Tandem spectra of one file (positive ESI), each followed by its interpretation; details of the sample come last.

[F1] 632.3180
184.0730	100 = C5H15NO4P+
104.1068	91 = C5H14NO+
86.0963	32 = C5H12N+
124.9996	9 = C2H6O4P+
60.0811	7 = C3H10N+
70.0653	4 = C4H8N+
185.0762	3
105.1101	3
110.0711	3
84.0807	3
120.0805	2
72.0809	2
632.3166	2 = C30H51NO11P+ precursor
Call: Best ion formula, uncertain: C30H51NO11P+. This ion alone may not settle the call. Estimated probability 0.84. Retention time: 227 s.

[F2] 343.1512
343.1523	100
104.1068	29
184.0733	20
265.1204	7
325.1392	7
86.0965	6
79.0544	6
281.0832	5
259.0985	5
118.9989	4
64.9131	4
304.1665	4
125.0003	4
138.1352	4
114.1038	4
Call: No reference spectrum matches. Formula: undetermined. Low-mass fragments fit 104.1068 C5H14NO+, 86.0965 C5H12N+, 79.0544 C6H7+. Possible markers: 104.1068 (choline). Retention time: 228 s.

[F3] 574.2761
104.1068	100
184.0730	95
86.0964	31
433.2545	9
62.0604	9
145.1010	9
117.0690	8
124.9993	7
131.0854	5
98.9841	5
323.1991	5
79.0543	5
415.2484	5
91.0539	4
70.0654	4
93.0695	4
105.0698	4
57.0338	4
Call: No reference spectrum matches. Tentative formulas, best first: C27H45NO10P+ 0.76; C32H41NNaO7+ 0.21. Assuming C27H45NO10P+: fragment formulas: 415.2484 C25H35O5+, 184.0730 C5H15NO4P+, 145.1010 C11H13+, 131.0854 C10H11+, 124.9993 C2H6O4P+, 117.0690 C9H9+, 105.0698 C8H9+, 104.1068 C5H14NO+, 98.9841 H4O4P+, 93.0695 C7H9+, 91.0539 C7H7+, 86.0964 C5H12N+, 79.0543 C6H7+, 70.0654 C4H8N+, 62.0604 C2H8NO+, 57.0338 C3H5O+. Retention time: 233 s.

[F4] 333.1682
85.0284	100 = C4H5O2+
333.1681	13 = C19H25O5+ precursor
145.0492	9 = C6H9O4+
137.0454	7
153.1275	7 = C10H17O+
60.0811	7
86.0317	6
69.0702	3
81.0701	3
144.1020	3
315.1549	3
131.0855	3
83.0490	2
103.0386	2
129.0696	2
79.0541	2
315.1926	2
57.0339	2
Call: Best ion formula, uncertain: C19H25O5+. Estimated probability 0.76. Retention time: 234 s.

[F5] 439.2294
439.2294	100 = C21H36NaO8+ precursor
183.0624	4 = C7H12NaO4+
147.0802	3 = C10H11O+
81.0700	2 = C6H9+
225.1737	2
81.0335	2 = C5H5O+
137.0958	2 = C9H13O+
99.0690	2
166.2120	2
167.0259	2
57.0340	2 = C3H5O+
129.0548	2 = C6H9O3+
Call: Best ion formula, uncertain: C21H36NaO8+. Estimated probability 0.71. Retention time: 233 s.

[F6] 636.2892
104.1068	100 = C5H14NO+
86.0964	34 = C5H12N+
184.0732	25
453.2231	10
577.2178	10 = C27H39NaO10P+ (loss of C3H9N)
146.9821	5 = C2H5NaO4P+
72.0809	5 = C4H10N+
105.1101	3
120.0805	3
70.0654	2
185.0759	2
84.0808	2
129.1024	2
158.8727	1
119.0858	1
52.0792	1
Call: Best ion formula, uncertain: C30H48NNaO10P+. Likely class: Glycerophospholipids. This ion alone may not settle the call. Estimated probability 0.88. Retention time: 235 s.

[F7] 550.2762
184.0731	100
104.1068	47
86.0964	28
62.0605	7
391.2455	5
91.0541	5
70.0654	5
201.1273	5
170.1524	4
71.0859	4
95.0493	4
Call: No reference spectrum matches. Tentative formulas, best first: C30H41NNaO7+ 0.53. If right, neutral C30H41NO7, [M+Na]+. Assuming C30H41NNaO7+: assigned ions: 391.2455 C21H36NaO5+, 201.1273 C14H17O+, 184.0731 C10H11NNaO+, 104.1068 C5H14NO+, 91.0541 C7H7+, 86.0964 C5H12N+, 71.0859 C5H11+, 70.0654 C4H8N+, 62.0605 C2H8NO+. Retention time: 232 s.

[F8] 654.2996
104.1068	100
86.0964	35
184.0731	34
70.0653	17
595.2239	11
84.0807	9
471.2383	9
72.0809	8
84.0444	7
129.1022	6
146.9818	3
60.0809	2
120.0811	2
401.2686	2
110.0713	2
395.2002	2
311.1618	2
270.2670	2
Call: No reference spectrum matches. Formula: undetermined. Low-mass fragments fit 129.1022 C6H13N2O+, 104.1068 C5H14NO+, 86.0964 C5H12N+, 84.0807 C5H10N+, 84.0444 C4H6NO+, 72.0809 C4H10N+, 70.0653 C4H8N+. Possible markers: 104.1068 (choline), 70.0653 (proline immonium). Retention time: 233 s.

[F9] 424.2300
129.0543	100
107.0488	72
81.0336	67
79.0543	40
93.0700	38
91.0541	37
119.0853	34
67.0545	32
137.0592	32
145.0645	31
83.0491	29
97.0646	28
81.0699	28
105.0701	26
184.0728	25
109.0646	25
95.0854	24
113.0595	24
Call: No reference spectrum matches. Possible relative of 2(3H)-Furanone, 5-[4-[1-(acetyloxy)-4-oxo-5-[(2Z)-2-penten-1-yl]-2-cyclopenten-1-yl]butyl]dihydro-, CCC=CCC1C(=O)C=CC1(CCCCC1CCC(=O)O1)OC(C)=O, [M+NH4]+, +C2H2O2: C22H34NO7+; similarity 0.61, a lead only. Tentative formulas, best first: C20H35NNaO7+ 0.09. Low-mass fragments fit 129.0543 C6H9O3+, 119.0853 C9H11+, 113.0595 C6H9O2+, 109.0646 C7H9O+, 107.0488 C7H7O+, 105.0701 C8H9+, 97.0646 C6H9O+, 95.0854 C7H11+, 93.0700 C7H9+, 91.0541 C7H7+, 83.0491 C5H7O+, 81.0699 C6H9+, 81.0336 C5H5O+, 79.0543 C6H7+, 67.0545 C5H7+. Possible markers: 91.0541 (benzyl or tropylium). Retention time: 236 s.

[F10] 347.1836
347.1832	100 = C20H27O5+ precursor
107.0489	31 = C7H7O+
329.1732	20 = C20H25O4+ (loss of H2O)
95.0492	19 = C6H7O+
135.0442	13 = C8H7O2+
147.0803	13 = C10H11O+
109.0647	13 = C7H9O+
329.1353	12
81.0699	12 = C6H9+
136.0614	12
149.0592	12 = C9H9O2+
91.0543	9 = C7H7+
115.0385	9 = C5H7O3+
119.0855	8 = C9H11+
145.0644	8 = C10H9O+
177.0911	8 = C11H13O2+
79.0544	8 = C6H7+
55.0181	8 = C3H3O+
Call: Best ion formula, uncertain: C20H27O5+. Estimated probability 0.89. Retention time: 231 s.

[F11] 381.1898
231.0647	100
381.1908	74 = C20H29O7+ precursor
203.0701	38 = C12H11O3+
299.1638	33 = C19H23O3+ (loss of CH6O4)
363.1795	29 = C20H27O6+ (loss of H2O)
233.0806	24 = C13H13O4+
327.1588	24 = C20H23O4+ (loss of 3 H2O)
330.2054	15
161.0596	13 = C10H9O2+
185.0595	13 = C12H9O2+
187.0757	13 = C12H11O2+
184.0733	13 = C9H12O4+•
345.1689	13 = C20H25O5+ (loss of 2 H2O)
99.0802	11 = C6H11O+
81.0700	11 = C6H9+
147.0436	11 = C9H7O2+
123.0438	11 = C7H7O2+
104.1063	10
Call: Ion C20H29O7+, likely [M+H]+ of C20H28O7; structure open. Estimated probability 0.77. Retention time: 230 s.
Possible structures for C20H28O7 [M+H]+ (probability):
- Chaparrin, CC1=CC(O)C(O)C2(C)C1CC1OC(=O)CC3C(C)C(O)C4(O)OCC13C42 (0.16)
- Maoyecrystal D, CC1(C)CCC2OC(=O)C34CC(CC(O)C3C23COC(O)C13)C(CO)C4=O (0.04)
- none of these (0.80)

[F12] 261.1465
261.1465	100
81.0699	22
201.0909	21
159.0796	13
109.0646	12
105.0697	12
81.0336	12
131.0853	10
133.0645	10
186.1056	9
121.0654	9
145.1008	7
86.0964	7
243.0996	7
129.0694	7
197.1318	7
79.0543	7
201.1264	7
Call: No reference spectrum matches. Formula: undetermined. Losses from the precursor: C2H4O2 to 201.1264, CH2O2 + H2O to 197.1318. Low-mass fragments fit 145.1008 C11H13+, 131.0853 C10H11+, 129.0694 C10H9+, 109.0646 C7H9O+, 105.0697 C8H9+, 86.0964 C5H12N+, 81.0699 C6H9+, 81.0336 C5H5O+, 79.0543 C6H7+. Possible markers: 86.0964 (leucine or isoleucine immonium). Retention time: 235 s.

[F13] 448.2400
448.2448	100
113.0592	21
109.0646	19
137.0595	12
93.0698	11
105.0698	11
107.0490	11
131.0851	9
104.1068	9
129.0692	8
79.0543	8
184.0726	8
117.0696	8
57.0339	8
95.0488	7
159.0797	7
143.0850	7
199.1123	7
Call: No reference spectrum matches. Formula: undetermined. Low-mass fragments fit 143.0850 C11H11+, 131.0851 C10H11+, 129.0692 C10H9+, 117.0696 C9H9+, 113.0592 C6H9O2+, 109.0646 C7H9O+, 107.0490 C7H7O+, 105.0698 C8H9+, 104.1068 C5H14NO+, 95.0488 C6H7O+, 93.0698 C7H9+, 79.0543 C6H7+, 57.0339 C3H5O+. Possible markers: 104.1068 (choline). Retention time: 231 s.

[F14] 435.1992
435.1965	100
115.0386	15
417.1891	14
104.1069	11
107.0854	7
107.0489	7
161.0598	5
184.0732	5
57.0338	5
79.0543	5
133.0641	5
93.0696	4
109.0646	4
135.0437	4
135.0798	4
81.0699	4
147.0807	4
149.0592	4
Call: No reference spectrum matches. Formula: undetermined. Losses from the precursor: H2O to 417.1891. Low-mass fragments fit 135.0798 C9H11O+, 115.0386 C5H7O3+, 109.0646 C7H9O+, 107.0854 C8H11+, 107.0489 C7H7O+, 104.1069 C5H14NO+, 93.0696 C7H9+, 81.0699 C6H9+, 79.0543 C6H7+, 57.0338 C3H5O+. Possible markers: 104.1069 (choline). Retention time: 226 s.

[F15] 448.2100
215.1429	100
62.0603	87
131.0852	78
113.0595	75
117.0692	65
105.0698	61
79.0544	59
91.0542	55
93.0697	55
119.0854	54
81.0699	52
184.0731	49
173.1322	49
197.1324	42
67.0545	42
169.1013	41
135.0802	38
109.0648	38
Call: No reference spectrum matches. Tentative formulas, best first: C27H30NO5+ 0.42; C19H34N3O7S+ 0.41. Low-mass fragments fit 173.1322 C13H17+, 169.1013 C13H13+, 135.0802 C9H11O+, 131.0852 C10H11+, 119.0854 C9H11+, 117.0692 C9H9+, 113.0595 C6H9O2+, 109.0648 C7H9O+, 105.0698 C8H9+, 93.0697 C7H9+, 91.0542 C7H7+, 81.0699 C6H9+, 79.0544 C6H7+, 67.0545 C5H7+, 62.0603 C2H8NO+. Possible markers: 91.0542 (benzyl or tropylium). Retention time: 229 s.

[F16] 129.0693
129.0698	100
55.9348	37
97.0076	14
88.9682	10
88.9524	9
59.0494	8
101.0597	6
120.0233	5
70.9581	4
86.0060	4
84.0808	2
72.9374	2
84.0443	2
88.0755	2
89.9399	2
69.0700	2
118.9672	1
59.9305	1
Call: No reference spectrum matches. Formula: undetermined. Retention time: 228 s.

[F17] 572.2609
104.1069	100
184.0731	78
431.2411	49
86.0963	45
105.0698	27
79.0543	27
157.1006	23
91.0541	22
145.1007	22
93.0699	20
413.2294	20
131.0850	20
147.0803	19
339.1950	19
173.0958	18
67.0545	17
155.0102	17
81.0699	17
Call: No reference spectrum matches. Tentative formulas, best first: C27H43NO10P+ 0.77; C32H39NNaO7+ 0.16. If right, neutral C27H42NO10P, [M+H]+. Assuming C27H43NO10P+: fragments: 413.2294 C18H38O8P+, 339.1950 C22H27O3+, 184.0731 C5H15NO4P+, 173.0958 C12H13O+, 157.1006 C12H13+, 155.0102 C3H8O5P+, 147.0803 C10H11O+, 145.1007 C11H13+, 131.0850 C10H11+, 105.0698 C8H9+, 104.1069 C5H14NO+, 93.0699 C7H9+, 91.0541 C7H7+, 86.0963 C5H12N+, 81.0699 C6H9+, 79.0543 C6H7+, 67.0545 C5H7+. Losses from the precursor: C2H8NO4P to 431.2411. Retention time: 233 s.

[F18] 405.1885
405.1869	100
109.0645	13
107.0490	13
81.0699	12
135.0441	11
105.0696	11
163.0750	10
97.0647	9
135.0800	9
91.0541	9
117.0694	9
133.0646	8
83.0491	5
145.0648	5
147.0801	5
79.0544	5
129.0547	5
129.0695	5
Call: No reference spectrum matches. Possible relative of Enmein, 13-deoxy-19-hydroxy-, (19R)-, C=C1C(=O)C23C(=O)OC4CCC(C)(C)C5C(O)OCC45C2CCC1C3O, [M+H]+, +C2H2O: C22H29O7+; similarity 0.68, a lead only. Tentative formulas, best first: C22H29O7+ 0.71; C15H34O10P+ 0.11. If right, neutral C22H28O7, [M+H]+. Assuming C22H29O7+: peaks explained: 163.0750 C10H11O2+, 147.0801 C10H11O+, 145.0648 C10H9O+, 135.0800 C9H11O+, 135.0441 C8H7O2+, 133.0646 C9H9O+, 129.0695 C10H9+, 129.0547 C6H9O3+, 117.0694 C9H9+, 109.0645 C7H9O+, 107.0490 C7H7O+, 105.0696 C8H9+, 97.0647 C6H9O+, 91.0541 C7H7+, 83.0491 C5H7O+, 81.0699 C6H9+, 79.0544 C6H7+. Retention time: 235 s.

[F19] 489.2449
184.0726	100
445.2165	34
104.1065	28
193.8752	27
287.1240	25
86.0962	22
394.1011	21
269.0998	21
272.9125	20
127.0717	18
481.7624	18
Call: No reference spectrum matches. Formula: undetermined. Low-mass fragments fit 104.1065 C5H14NO+, 86.0962 C5H12N+. Possible markers: 104.1065 (choline). Retention time: 227 s.

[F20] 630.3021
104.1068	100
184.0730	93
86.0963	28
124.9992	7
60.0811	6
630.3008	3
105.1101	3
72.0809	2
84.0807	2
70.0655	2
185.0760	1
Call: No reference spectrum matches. Tentative formulas, best first: C30H49NO11P+ 0.62; C35H45NNaO8+ 0.33. Assuming C30H49NO11P+: peaks explained: 184.0730 C5H15NO4P+, 124.9992 C2H6O4P+, 104.1068 C5H14NO+, 86.0963 C5H12N+, 60.0811 C3H10N+. Retention time: 230 s.

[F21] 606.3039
184.0730	100 = C5H15NO4P+
104.1068	86 = C5H14NO+
86.0963	35 = C5H12N+
140.0679	23
423.2717	18
70.0654	8 = C4H8N+
124.9997	5 = C2H6O4P+
146.9816	5
155.0096	5 = C3H8O5P+
175.1094	5
98.9839	5 = H4O4P+
97.0651	5 = C6H9O+
126.9116	4
105.0693	4 = C8H9+
71.0495	4
Call: Best ion formula, uncertain: C28H49NO11P+. Estimated probability 0.54. Retention time: 237 s.

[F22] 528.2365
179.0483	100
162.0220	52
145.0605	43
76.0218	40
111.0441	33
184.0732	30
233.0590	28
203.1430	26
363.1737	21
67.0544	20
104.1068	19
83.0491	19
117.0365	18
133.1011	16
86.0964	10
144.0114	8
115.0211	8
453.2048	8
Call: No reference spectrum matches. Tentative formulas, best first: C24H38N3O8S+ 0.41. Low-mass fragments fit 145.0605 C5H9N2O3+, 133.1011 C10H13+, 111.0441 C6H7O2+, 104.1068 C5H14NO+, 86.0964 C5H12N+, 83.0491 C5H7O+, 67.0544 C5H7+. Possible markers: 104.1068 (choline). Retention time: 230 s.

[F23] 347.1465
347.1458	100 = C17H24NaO6+ precursor
153.0403	16
136.0618	16
107.0489	15 = C7H7O+
329.1728	11
135.0438	7 = C8H7O2+
81.0699	7 = C6H9+
109.0644	6 = C7H9O+
95.0492	6 = C6H7O+
329.1362	5 = C17H22NaO5+ (loss of H2O)
105.0698	5 = C8H9+
93.0698	5 = C7H9+
115.0385	5 = C5H7O3+
149.0599	5 = C9H9O2+
117.0695	5 = C9H9+
133.0646	4 = C9H9O+
167.0695	4 = C9H11O3+
67.0544	4 = C5H7+
Call: Best ion formula, uncertain: C17H24NaO6+. This scan alone may not settle the call. Estimated probability 0.56. Retention time: 234 s.

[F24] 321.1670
321.1669	100 = C16H26NaO5+ precursor
163.0752	13 = C10H11O2+
277.1389	5
107.0489	5 = C7H7O+
81.0335	4 = C5H5O+
155.0858	4 = C12H11+
109.0643	4 = C7H9O+
169.1010	3 = C13H13+
81.0700	3 = C6H9+
265.0009	3
91.0541	3 = C7H7+
271.7652	3
161.0970	3
67.0543	3 = C5H7+
159.0788	3 = C9H12NaO+
303.1560	2 = C16H24NaO4+ (loss of H2O)
215.1059	2 = C14H15O2+
55.0181	2 = C3H3O+
Call: Best ion formula, uncertain: C16H26NaO5+. This scan alone may not settle the call. Estimated probability 0.69. Retention time: 230 s.

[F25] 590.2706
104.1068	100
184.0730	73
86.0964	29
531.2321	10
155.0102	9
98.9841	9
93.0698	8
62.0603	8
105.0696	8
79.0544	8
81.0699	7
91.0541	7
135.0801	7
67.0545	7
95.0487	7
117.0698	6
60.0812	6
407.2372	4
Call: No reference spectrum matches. Tentative formulas, best first: C32H41NNaO8+ 0.23. Low-mass fragments fit 135.0801 C9H11O+, 117.0698 C9H9+, 105.0696 C8H9+, 104.1068 C5H14NO+, 95.0487 C6H7O+, 93.0698 C7H9+, 91.0541 C7H7+, 86.0964 C5H12N+, 81.0699 C6H9+, 79.0544 C6H7+, 67.0545 C5H7+, 62.0603 C2H8NO+, 60.0812 C3H10N+. Possible markers: 104.1068 (choline). Retention time: 236 s.

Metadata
Source: Mus musculus
Instrument: Q Exactive
Preparation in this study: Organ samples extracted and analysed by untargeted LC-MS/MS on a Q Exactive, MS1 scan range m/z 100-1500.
Sex: female
Material: heart
Project: ABX 3D Mouse Plates 22-28
